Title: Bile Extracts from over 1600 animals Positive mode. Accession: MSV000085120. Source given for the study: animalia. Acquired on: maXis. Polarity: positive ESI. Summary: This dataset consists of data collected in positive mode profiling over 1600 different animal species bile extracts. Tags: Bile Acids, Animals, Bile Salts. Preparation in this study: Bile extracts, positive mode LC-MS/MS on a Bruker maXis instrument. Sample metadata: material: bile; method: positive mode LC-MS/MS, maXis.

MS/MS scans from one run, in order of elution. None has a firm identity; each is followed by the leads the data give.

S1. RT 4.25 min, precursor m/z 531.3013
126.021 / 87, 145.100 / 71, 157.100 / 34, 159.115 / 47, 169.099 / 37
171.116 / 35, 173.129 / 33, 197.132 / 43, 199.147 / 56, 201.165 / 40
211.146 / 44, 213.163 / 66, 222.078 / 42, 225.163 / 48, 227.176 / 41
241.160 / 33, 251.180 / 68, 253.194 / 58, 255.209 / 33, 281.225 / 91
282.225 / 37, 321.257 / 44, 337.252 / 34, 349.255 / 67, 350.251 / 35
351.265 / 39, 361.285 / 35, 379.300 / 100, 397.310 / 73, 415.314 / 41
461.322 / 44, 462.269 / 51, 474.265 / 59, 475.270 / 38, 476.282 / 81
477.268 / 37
Losses from the precursor: 3 H2O to 477.268. Best ion formula, uncertain: C27H47O8S+. A better scan would help confirm this. Confidence 0.88.

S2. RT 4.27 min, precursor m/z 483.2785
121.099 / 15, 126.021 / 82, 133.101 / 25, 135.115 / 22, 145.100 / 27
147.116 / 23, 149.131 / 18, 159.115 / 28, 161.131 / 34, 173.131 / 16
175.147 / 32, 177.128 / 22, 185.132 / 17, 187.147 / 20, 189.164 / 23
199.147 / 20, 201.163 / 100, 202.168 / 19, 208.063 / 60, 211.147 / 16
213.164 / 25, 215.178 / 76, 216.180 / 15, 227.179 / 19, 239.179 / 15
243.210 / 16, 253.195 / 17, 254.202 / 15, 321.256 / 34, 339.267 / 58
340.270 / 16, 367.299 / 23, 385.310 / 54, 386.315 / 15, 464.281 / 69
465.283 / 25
Best ion formula, uncertain: C26H43O6S+. Confidence 0.72.

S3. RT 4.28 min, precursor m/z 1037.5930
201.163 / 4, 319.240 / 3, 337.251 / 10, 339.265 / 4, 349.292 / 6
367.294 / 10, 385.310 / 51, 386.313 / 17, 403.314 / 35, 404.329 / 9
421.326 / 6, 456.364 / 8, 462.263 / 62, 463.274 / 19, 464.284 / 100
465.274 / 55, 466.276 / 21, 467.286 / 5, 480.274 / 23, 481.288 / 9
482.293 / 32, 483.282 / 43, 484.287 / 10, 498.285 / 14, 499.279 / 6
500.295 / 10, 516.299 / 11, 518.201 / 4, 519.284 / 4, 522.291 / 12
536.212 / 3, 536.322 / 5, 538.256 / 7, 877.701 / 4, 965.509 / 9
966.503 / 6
Best ion formula, uncertain: C52H93O16S2+. A better scan would help confirm this. Confidence 0.82.
Chance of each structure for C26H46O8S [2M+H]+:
- CC(CCC(CCO)OS(=O)(=O)O)C1CCC2C3C(O)CC4CC(O)CCC4(C)C3CC(O)C12C, p=30%
- none of these, p=70%

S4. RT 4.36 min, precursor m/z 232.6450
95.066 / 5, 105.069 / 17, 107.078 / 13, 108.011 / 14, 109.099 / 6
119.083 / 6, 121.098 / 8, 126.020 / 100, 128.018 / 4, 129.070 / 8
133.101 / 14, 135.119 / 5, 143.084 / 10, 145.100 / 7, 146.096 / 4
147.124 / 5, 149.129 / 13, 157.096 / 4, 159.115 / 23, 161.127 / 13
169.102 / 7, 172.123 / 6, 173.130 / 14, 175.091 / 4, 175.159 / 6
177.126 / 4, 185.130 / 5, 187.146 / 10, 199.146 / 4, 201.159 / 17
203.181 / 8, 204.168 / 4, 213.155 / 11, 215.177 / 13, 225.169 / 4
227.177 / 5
Unknown.

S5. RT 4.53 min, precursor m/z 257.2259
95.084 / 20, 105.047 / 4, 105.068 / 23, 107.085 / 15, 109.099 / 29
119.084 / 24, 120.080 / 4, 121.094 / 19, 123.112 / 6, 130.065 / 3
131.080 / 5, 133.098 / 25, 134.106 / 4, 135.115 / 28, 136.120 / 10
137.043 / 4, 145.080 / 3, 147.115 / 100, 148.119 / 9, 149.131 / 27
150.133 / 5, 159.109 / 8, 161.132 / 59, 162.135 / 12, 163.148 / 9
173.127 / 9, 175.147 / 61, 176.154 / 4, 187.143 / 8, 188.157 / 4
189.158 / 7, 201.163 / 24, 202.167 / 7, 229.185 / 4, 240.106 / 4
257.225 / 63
Losses from the precursor: C4H8 to 201.163. Best ion formula, uncertain: C19H29+. Possibly formed in the source. Confidence 0.66.

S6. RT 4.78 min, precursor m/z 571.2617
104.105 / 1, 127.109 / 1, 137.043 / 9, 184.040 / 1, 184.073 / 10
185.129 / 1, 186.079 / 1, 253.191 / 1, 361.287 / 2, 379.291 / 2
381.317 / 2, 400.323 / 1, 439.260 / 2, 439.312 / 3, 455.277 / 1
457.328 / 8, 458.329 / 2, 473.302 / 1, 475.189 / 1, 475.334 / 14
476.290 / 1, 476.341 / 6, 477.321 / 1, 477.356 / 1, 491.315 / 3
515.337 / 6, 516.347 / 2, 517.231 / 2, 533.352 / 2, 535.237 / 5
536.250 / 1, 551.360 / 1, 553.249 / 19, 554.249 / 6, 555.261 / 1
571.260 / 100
Losses from the precursor: H2O to 553.249, 2 H2O to 535.237.

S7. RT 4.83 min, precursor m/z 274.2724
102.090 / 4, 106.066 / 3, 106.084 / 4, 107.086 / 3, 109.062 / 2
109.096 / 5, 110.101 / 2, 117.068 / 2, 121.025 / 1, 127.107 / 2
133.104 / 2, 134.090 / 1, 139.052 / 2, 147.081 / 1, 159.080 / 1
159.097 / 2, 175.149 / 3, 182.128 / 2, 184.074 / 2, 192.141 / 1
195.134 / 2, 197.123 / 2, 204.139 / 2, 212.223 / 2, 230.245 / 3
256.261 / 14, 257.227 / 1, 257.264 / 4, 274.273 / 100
Losses from the precursor: H2O to 256.261. Best ion formula, uncertain: C16H36NO2+.

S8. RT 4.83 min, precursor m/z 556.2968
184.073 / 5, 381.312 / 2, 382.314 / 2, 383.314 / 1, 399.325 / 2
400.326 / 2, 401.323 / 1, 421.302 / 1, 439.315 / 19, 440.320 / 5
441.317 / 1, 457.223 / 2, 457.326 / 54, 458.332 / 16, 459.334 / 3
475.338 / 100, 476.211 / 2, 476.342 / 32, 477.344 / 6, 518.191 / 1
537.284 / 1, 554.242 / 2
[M+Na]+ of C27H48O8S; a weak lead is CC(CCCC(C)(O)COS(=O)(=O)O)C1CCC2C3C(O)CC4CC(O)CCC4(C)C3CC(O)C12C or something close to it. Class: Steroids and steroid derivatives. What was isolated is the M+1 isotope of that ion. Confidence 0.67.

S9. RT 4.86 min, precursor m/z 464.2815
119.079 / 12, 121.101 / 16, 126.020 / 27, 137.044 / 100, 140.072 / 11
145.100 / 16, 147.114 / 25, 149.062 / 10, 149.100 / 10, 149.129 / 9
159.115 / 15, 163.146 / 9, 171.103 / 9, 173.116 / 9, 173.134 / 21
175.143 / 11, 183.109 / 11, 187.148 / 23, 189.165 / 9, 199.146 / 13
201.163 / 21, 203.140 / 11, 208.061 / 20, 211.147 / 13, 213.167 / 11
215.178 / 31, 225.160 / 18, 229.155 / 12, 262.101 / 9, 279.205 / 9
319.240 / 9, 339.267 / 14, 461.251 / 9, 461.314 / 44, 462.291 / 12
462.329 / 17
Best ion formula, uncertain: C26H42NO4S+. Confidence 0.54.

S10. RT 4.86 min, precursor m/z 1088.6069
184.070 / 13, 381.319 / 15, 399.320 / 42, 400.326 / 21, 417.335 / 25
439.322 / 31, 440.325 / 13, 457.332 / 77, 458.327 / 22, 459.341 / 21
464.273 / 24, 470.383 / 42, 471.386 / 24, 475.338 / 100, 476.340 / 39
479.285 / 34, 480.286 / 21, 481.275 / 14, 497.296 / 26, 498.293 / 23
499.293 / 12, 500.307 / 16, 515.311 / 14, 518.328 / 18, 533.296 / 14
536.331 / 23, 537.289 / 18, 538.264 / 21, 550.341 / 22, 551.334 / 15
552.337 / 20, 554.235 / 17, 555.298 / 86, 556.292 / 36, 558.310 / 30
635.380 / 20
Composition C54H96NaO16S2+; not identified further. What was isolated is the M+1 isotope of that ion. Confidence 0.95.

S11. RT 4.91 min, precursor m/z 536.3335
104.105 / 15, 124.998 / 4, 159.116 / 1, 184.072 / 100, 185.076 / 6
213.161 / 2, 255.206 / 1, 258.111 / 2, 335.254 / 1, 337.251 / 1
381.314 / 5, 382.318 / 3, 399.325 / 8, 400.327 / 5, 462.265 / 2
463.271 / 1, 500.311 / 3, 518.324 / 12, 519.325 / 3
Losses from the precursor: H2O to 518.324. A weak lead: LPC 18:2;O, C26H50NO8P, [M+H]+. Confidence 0.90.

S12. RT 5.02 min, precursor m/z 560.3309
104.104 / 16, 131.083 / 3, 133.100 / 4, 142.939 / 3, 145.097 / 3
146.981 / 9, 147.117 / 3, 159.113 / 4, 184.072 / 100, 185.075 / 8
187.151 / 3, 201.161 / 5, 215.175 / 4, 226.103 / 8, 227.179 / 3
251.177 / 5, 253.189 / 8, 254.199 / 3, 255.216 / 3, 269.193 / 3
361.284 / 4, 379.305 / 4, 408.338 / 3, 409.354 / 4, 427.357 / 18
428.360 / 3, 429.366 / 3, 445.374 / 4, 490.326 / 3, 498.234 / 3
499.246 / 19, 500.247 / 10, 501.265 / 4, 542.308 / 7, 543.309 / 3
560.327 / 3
Likely formula C28H50NO8P ([M+H]+, ion C28H51NO8P+). Class: Glycerophospholipids. A better scan would help confirm this. Confidence 0.92.

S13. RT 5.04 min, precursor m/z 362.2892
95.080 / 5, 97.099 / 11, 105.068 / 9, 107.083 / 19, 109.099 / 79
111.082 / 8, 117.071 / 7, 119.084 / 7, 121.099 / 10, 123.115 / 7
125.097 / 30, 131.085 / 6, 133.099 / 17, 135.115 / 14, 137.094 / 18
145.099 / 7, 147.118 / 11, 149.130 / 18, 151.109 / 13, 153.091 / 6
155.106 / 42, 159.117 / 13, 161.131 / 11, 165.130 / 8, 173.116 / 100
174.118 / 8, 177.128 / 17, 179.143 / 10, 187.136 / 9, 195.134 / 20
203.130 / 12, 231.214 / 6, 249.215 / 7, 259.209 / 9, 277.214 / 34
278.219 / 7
Likely the lipid FA 19:1;O3 (C19H36O5, [M+NH4]+). Confidence 0.73.

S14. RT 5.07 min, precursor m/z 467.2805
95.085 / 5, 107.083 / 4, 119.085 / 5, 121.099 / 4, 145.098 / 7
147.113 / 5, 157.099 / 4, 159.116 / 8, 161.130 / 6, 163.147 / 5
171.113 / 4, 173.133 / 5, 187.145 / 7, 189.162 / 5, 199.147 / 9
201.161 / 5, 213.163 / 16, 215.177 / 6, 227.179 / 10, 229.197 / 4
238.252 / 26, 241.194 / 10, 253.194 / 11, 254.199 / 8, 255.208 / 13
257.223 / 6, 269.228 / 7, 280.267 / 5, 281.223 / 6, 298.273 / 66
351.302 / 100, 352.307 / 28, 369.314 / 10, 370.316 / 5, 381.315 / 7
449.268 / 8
Likely formula C26H46O7S ([M+H-2H2O]+, ion C26H43O5S+). Much of the strong signal is not assigned to this ion.

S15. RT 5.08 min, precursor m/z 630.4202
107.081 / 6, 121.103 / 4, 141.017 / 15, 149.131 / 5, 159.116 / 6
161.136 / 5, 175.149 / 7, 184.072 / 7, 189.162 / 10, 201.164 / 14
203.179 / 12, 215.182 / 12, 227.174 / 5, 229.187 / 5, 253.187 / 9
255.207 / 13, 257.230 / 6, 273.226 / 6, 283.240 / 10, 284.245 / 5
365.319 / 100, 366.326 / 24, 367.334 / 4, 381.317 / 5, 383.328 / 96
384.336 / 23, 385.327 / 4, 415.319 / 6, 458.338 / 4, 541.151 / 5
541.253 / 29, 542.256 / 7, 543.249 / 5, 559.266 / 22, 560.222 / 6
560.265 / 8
Composition C33H60NO10+; not identified further. Another ion of the same compound would help confirm this.

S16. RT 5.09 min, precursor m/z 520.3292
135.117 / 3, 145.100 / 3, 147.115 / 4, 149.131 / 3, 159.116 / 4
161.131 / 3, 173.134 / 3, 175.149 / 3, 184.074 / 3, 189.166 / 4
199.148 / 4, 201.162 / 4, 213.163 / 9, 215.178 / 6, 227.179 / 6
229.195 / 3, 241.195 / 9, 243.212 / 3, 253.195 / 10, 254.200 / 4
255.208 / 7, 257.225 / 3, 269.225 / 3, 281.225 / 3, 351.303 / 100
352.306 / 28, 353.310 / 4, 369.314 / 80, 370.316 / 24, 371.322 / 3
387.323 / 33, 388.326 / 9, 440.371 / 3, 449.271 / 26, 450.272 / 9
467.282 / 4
Best ion formula, uncertain: C26H50NO7S+. Confidence 0.58.
